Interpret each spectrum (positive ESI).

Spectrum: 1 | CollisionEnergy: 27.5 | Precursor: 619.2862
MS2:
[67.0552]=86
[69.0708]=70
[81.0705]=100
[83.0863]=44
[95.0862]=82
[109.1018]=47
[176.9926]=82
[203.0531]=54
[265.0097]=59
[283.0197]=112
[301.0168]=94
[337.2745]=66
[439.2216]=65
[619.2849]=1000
Losses from the precursor: C6H12O6 to 439.2216. Small ions: 109.1018 C8H13+, 95.0862 C7H11+, 81.0705 C6H9+. Formula: undetermined. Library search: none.

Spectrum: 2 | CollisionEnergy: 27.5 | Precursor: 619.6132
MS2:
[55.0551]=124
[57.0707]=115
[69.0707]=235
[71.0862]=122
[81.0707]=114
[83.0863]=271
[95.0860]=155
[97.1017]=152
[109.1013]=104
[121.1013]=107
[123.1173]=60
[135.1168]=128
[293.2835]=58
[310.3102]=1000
Ion formula probably C40H79N2O2+. Likely class: Fatty Acyls.
Assigned peaks: 55.0551 C4H7+; 57.0707 C4H9+; 69.0707 C5H9+; 71.0862 C5H11+; 81.0707 C6H9+; 83.0863 C6H11+; 95.0860 C7H11+; 97.1017 C7H13+; 109.1013 C8H13+; 121.1013 C9H13+; 123.1173 C9H15+; 135.1168 C10H15+; 293.2835 C20H37O+; 310.3102 C20H40NO+

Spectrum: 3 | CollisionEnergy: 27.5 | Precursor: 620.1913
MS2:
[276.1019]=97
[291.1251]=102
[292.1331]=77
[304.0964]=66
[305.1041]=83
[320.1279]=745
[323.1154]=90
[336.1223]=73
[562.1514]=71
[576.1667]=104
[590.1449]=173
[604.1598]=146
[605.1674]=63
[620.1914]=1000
Tentative formulas, best first: C36H30NO9+, score 0.50. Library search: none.

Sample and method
Species named by the depositors: Coptis chinensis
Mass spectrometer: Q Exactive
Study: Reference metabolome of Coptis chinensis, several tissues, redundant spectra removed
